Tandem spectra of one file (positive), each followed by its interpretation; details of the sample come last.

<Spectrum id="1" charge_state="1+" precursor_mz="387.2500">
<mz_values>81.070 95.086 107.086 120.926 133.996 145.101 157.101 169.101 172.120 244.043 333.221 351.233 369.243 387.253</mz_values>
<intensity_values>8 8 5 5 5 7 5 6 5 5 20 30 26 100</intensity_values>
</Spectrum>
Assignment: The ion is C22H36NaO4+. This scan alone may not settle the call. RT 263 s.

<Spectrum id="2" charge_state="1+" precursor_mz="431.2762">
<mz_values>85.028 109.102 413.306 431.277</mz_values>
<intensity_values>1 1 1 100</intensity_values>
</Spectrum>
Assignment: The ion is C24H40NaO5+. This ion alone may not settle the call. Confidence 0.98. RT 288 s.
Peak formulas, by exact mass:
85.028 C4H5O2+
109.102 C8H13+
431.277 C24H40NaO5+ precursor

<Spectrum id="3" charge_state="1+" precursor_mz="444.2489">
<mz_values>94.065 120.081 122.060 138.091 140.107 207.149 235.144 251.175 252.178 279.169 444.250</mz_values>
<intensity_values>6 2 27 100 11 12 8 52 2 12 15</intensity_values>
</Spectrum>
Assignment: Low-mass fragments fit 140.107 C8H14NO+, 138.091 C8H12NO+, 122.060 C7H8NO+, 94.065 C6H8N+. RT 277 s.

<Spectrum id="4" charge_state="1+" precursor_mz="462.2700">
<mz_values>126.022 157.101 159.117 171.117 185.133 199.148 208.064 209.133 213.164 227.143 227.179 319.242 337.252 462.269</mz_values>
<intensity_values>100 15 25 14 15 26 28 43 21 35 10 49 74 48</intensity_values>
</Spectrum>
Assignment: Low-mass fragments fit 171.117 C13H15+, 159.117 C12H15+, 157.101 C12H13+. RT 278 s.

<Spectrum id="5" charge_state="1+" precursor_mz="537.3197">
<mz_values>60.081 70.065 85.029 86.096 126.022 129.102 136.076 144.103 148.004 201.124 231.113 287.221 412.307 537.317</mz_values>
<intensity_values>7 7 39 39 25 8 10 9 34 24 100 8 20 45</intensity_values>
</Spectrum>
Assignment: Low-mass fragments fit 136.076 C8H10NO+, 129.102 C6H13N2O+, 86.096 C5H12N+, 85.029 C4H5O2+, 70.065 C4H8N+, 60.081 C3H10N+. RT 255 s.

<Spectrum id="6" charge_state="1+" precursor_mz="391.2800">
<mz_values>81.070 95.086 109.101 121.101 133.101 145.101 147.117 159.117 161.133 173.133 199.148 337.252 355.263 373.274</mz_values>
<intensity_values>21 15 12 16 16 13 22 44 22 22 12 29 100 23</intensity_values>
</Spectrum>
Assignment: Low-mass fragments fit 173.133 C13H17+, 161.133 C12H17+, 159.117 C12H15+, 147.117 C11H15+, 133.101 C10H13+, 121.101 C9H13+, 109.101 C8H13+, 95.086 C7H11+, 81.070 C6H9+. RT 265 s.

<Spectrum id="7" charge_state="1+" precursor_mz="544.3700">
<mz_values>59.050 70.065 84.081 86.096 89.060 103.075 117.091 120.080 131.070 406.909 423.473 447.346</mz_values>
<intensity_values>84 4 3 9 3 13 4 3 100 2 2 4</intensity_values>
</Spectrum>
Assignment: Low-mass fragments fit 131.070 C6H11O3+, 103.075 C5H11O2+, 86.096 C5H12N+, 59.050 C3H7O+. Candidate ion formulas, none certain: C25H54NO11+ (score 0.27, explains 88%). RT 259 s.

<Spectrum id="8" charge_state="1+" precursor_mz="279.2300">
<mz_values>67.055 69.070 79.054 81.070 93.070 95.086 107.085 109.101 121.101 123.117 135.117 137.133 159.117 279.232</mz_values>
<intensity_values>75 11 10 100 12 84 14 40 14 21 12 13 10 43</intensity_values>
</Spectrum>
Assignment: Low-mass fragments fit 135.117 C10H15+, 123.117 C9H15+, 109.101 C8H13+, 107.085 C8H11+, 95.086 C7H11+, 93.070 C7H9+, 79.054 C6H7+, 69.070 C5H9+, 67.055 C5H7+. RT 286 s.

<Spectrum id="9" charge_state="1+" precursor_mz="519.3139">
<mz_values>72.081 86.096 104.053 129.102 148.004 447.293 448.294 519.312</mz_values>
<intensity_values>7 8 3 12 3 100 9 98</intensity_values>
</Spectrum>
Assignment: Low-mass fragments fit 86.096 C5H12N+, 72.081 C4H10N+. RT 273 s.

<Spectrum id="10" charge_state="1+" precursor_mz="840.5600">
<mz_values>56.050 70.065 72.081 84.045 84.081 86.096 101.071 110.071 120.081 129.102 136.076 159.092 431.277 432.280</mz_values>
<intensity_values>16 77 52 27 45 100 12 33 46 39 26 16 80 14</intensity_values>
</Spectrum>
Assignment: Low-mass fragments fit 159.092 C10H11N2+, 136.076 C8H10NO+, 129.102 C6H13N2O+, 120.081 C8H10N+, 110.071 C5H8N3+, 101.071 C4H9N2O+, 86.096 C5H12N+, 84.081 C5H10N+, 84.045 C4H6NO+, 72.081 C4H10N+, 70.065 C4H8N+, 56.050 C3H6N+. RT 297 s.

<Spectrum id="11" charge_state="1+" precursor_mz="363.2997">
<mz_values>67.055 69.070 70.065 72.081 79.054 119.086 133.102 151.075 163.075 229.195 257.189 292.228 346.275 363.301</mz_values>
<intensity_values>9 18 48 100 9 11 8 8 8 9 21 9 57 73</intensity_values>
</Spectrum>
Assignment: Ion C22H39N2O2+, likely [M+H]+ of C22H38N2O2; structure open. Confidence 0.77. RT 284 s.
Peak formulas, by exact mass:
67.055 C5H7+
69.070 C5H9+
70.065 C4H8N+
72.081 C4H10N+
79.054 C6H7+
119.086 C9H11+
133.102 C10H13+
151.075 C9H11O2+
163.075 C10H11O2+
229.195 C17H25+
292.228 C18H30NO2+ (loss of C4H9N)
346.275 C22H36NO2+ (loss of NH3)
363.301 C22H39N2O2+ precursor

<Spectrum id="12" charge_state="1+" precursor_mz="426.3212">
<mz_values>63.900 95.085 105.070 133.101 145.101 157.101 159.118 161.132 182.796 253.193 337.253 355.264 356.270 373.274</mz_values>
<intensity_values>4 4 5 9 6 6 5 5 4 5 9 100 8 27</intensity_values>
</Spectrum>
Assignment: Tentatively cholic acid, CC(CCC(=O)O)C1CCC2C3C(O)CC4CC(O)CCC4(C)C3CC(O)C12C (C24H40O5, [M+NH4]+). Confidence 0.61. RT 290 s.
Possible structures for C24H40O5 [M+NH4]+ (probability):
0.61 cholic acid, CC(CCC(=O)O)C1CCC2C3C(O)CC4CC(O)CCC4(C)C3CC(O)C12C
0.04 avicholic acid, CC(CCC(=O)O)C1C(O)CC2C3C(O)CC4CC(O)CCC4(C)C3CCC21C
0.35 not listed
Peak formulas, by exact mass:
95.085 C7H11+
105.070 C8H9+
133.101 C10H13+
145.101 C11H13+
157.101 C12H13+
159.118 C12H15+
161.132 C12H17+
337.253 C24H33O+ (loss of H11NO4)
355.264 C24H35O2+ (loss of H9NO3)
373.274 C24H37O3+ (loss of 2 H2O + NH3)

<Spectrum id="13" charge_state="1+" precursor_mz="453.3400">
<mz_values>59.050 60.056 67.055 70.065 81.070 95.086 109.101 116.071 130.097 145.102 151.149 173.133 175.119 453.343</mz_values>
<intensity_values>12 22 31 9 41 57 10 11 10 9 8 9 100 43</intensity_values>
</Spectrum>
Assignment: Low-mass fragments fit 173.133 C13H17+, 151.149 C11H19+, 130.097 C5H12N3O+, 116.071 C5H10NO2+, 109.101 C8H13+, 95.086 C7H11+, 81.070 C6H9+, 70.065 C4H8N+, 67.055 C5H7+, 59.050 C3H7O+. RT 262 s.

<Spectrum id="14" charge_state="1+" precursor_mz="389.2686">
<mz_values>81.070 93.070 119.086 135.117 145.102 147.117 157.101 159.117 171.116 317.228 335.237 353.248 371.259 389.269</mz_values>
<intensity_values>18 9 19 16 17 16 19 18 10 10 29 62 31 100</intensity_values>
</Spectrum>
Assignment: [M+H-2H2O]+ of C24H40O6; probably CC(CCC(=O)O)C1CCC2C3C(O)C(O)C4CC(O)CCC4(C)C3CC(O)C12C or a near isomer. Confidence 0.81. RT 293 s.
Possible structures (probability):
0.11 3beta,7alpha,12alpha-Trihydroxychol-5-en-24-oic Acid, CC(CCC(=O)O)C1CCC2C3C(O)C=C4CC(O)CCC4(C)C3CC(O)C12C as [M+H-H2O]+
0.05 CC(CCC(=O)O)C1CCC2C3C(O)C(O)C4CC(O)CCC4(C)C3CC(O)C12C as [M+H-2H2O]+
0.04 CC(CCC(=O)O)C1CCC2C3C(=O)C(O)C4CC(O)CCC4(C)C3CCC12C as [M+H-H2O]+
0.80 not listed
Peak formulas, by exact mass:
81.070 C6H9+
93.070 C7H9+
119.086 C9H11+
135.117 C10H15+
145.102 C11H13+
147.117 C11H15+
157.101 C12H13+
159.117 C12H15+
171.116 C13H15+
317.228 C24H29+ (loss of H8O4)
335.237 C24H31O+ (loss of 3 H2O)
353.248 C24H33O2+ (loss of 2 H2O)
371.259 C24H35O3+ (loss of H2O)
389.269 C24H37O4+ precursor

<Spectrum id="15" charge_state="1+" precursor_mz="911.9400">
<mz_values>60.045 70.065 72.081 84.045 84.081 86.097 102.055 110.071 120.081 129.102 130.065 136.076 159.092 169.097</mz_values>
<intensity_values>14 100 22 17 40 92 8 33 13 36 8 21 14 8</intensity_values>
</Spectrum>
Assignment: Low-mass fragments fit 169.097 C8H13N2O2+, 159.092 C10H11N2+, 136.076 C8H10NO+, 130.065 C9H8N+, 129.102 C6H13N2O+, 120.081 C8H10N+, 110.071 C5H8N3+, 102.055 C4H8NO2+, 86.097 C5H12N+, 84.081 C5H10N+, 84.045 C4H6NO+, 72.081 C4H10N+, 70.065 C4H8N+, 60.045 C2H6NO+. RT 273 s.

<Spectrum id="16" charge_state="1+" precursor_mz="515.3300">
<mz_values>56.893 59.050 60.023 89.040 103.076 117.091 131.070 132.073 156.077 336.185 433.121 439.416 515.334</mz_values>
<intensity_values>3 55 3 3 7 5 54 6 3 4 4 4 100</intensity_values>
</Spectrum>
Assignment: Low-mass fragments fit 156.077 C6H10N3O2+, 131.070 C6H11O3+, 117.091 C6H13O2+, 103.076 C5H11O2+, 59.050 C3H7O+. RT 289 s.

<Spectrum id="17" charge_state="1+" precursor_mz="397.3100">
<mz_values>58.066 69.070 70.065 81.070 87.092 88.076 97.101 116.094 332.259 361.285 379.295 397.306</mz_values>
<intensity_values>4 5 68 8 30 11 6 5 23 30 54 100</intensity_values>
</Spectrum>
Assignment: Low-mass fragments fit 97.101 C7H13+, 88.076 C4H10NO+, 87.092 C4H11N2+, 81.070 C6H9+, 70.065 C4H8N+, 69.070 C5H9+, 58.066 C3H8N+. RT 282 s.

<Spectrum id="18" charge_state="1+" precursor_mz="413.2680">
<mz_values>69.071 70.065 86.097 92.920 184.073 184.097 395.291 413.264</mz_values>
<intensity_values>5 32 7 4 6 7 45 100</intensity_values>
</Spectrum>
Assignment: Low-mass fragments fit 86.097 C5H12N+, 70.065 C4H8N+, 69.071 C5H9+. RT 256 s.

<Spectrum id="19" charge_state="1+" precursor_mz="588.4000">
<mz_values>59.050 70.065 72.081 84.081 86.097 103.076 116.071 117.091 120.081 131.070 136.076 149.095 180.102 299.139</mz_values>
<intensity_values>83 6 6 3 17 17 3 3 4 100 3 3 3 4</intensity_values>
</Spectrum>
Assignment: Candidate ion formulas, none certain: C29H60NNaO7P+ (score 0.76, explains 94%); C33H54N3O6+ (score 0.13, explains 97%). Top candidate: [M+Na]+ of C29H60NO7P. Assuming C29H60NNaO7P+: peaks explained: 131.070 C6H11O3+, 120.081 C8H10N+, 103.076 C5H11O2+, 86.097 C5H12N+, 72.081 C4H10N+, 70.065 C4H8N+, 59.050 C3H7O+. RT 262 s.

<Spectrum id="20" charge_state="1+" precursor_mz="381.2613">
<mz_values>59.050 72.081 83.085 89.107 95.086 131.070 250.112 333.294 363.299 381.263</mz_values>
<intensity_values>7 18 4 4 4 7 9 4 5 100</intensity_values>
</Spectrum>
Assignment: Tentative composition C20H38NaO5+. This scan alone may not settle the call. RT 258 s.

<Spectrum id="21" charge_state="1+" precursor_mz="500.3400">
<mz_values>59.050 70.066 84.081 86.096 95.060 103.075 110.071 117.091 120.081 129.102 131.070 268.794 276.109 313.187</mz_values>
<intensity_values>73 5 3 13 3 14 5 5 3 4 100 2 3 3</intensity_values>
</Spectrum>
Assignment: Low-mass fragments fit 131.070 C6H11O3+, 117.091 C6H13O2+, 110.071 C5H8N3+, 103.075 C5H11O2+, 86.096 C5H12N+, 59.050 C3H7O+. RT 257 s.

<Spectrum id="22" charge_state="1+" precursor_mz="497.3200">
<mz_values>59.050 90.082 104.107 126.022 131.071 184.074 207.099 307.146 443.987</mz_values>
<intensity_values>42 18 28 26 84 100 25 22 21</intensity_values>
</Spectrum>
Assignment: Low-mass fragments fit 131.071 C6H11O3+, 104.107 C5H14NO+, 59.050 C3H7O+. RT 296 s.

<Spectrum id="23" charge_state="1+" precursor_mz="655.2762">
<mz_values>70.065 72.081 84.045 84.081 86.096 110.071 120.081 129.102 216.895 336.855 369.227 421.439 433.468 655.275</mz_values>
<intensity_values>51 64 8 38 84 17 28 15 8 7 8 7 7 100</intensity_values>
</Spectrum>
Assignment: Tentative composition C36H39N4O8+. This scan alone may not settle the call. Confidence 0.75. RT 287 s.
Peak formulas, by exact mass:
70.065 C4H8N+
72.081 C4H10N+
84.045 C4H6NO+
84.081 C5H10N+
86.096 C5H12N+
110.071 C5H8N3+
120.081 C8H10N+
129.102 C6H13N2O+
655.275 C36H39N4O8+ precursor

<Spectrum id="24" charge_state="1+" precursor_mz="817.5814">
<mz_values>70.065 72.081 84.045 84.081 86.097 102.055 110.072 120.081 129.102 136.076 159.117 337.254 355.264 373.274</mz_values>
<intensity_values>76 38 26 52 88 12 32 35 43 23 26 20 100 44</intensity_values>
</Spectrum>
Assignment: Low-mass fragments fit 159.117 C12H15+, 136.076 C8H10NO+, 129.102 C6H13N2O+, 120.081 C8H10N+, 110.072 C5H8N3+, 102.055 C4H8NO2+, 86.097 C5H12N+, 84.081 C5H10N+, 84.045 C4H6NO+, 72.081 C4H10N+, 70.065 C4H8N+. RT 276 s.

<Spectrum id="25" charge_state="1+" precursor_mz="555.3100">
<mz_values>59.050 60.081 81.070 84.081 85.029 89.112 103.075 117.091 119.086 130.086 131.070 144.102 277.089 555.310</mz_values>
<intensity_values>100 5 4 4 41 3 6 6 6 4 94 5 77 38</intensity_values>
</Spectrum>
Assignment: Low-mass fragments fit 144.102 C7H14NO2+, 131.070 C6H11O3+, 119.086 C9H11+, 117.091 C6H13O2+, 103.075 C5H11O2+, 85.029 C4H5O2+, 60.081 C3H10N+, 59.050 C3H7O+. Candidate ion formulas, none certain: C28H47N2O7S+ (score 0.19, explains 89%). RT 291 s.

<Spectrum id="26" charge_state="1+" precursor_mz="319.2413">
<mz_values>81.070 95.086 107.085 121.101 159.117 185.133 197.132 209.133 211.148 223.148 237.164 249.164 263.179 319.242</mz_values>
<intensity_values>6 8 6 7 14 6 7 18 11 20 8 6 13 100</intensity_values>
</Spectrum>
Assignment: Tentative composition C24H31+. This scan alone may not settle the call. Confidence 0.74. RT 264 s.
Peak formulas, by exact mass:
81.070 C6H9+
95.086 C7H11+
107.085 C8H11+
121.101 C9H13+
159.117 C12H15+
185.133 C14H17+
197.132 C15H17+
209.133 C16H17+
211.148 C16H19+
223.148 C17H19+ (loss of C7H12)
237.164 C18H21+ (loss of C6H10)
249.164 C19H21+ (loss of C5H10)
263.179 C20H23+ (loss of C4H8)
319.242 C24H31+ precursor

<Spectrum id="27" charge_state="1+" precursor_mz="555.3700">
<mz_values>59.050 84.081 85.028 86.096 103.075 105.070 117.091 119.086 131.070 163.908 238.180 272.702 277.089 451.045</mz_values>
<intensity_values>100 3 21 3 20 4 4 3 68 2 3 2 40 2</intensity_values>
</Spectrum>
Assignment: Low-mass fragments fit 131.070 C6H11O3+, 103.075 C5H11O2+, 85.028 C4H5O2+, 59.050 C3H7O+. RT 295 s.

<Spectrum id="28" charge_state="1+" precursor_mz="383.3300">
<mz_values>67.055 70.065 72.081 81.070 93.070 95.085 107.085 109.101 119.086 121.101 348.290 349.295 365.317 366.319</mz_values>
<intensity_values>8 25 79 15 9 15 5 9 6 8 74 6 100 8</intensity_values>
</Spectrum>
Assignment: Low-mass fragments fit 121.101 C9H13+, 119.086 C9H11+, 109.101 C8H13+, 107.085 C8H11+, 95.085 C7H11+, 93.070 C7H9+, 81.070 C6H9+, 72.081 C4H10N+, 70.065 C4H8N+, 67.055 C5H7+. RT 272 s.

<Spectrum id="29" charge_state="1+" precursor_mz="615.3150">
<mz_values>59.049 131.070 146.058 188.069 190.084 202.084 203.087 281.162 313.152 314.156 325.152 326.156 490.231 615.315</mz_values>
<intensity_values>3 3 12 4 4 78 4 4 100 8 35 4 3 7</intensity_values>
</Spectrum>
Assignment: Likely Urobilinogen, CCC1=C(C)C(Cc2[nH]c(Cc3[nH]c(CC4NC(=O)C(C)=C4CC)c(C)c3CCC(=O)O)c(CCC(=O)O)c2C)NC1=O (C33H44N4O6, [M+Na]+). Confidence 0.74. RT 297 s.
Possible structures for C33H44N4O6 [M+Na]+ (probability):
0.74 Urobilinogen, CCC1=C(C)C(Cc2[nH]c(Cc3[nH]c(CC4NC(=O)C(C)=C4CC)c(C)c3CCC(=O)O)c(CCC(=O)O)c2C)NC1=O
0.08 CCC1=C(C)C(Cc2[nH]c(Cc3[nH]c(CC4NC(=O)C(CC)=C4C)c(C)c3CCC(=O)O)c(CCC(=O)O)c2C)NC1=O
0.18 not listed
Peak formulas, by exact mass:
146.058 C7H9NNaO+
188.069 C9H11NNaO2+
190.084 C9H13NNaO2+
202.084 C10H13NNaO2+
615.315 C33H44N4NaO6+ precursor

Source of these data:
Species: Mus musculus
MS platform: Q Exactive
Sample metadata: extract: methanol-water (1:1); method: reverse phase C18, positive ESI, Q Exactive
Dataset: ABX 3D Mouse Plates 1-16
Keywords: 3DMouse
Repository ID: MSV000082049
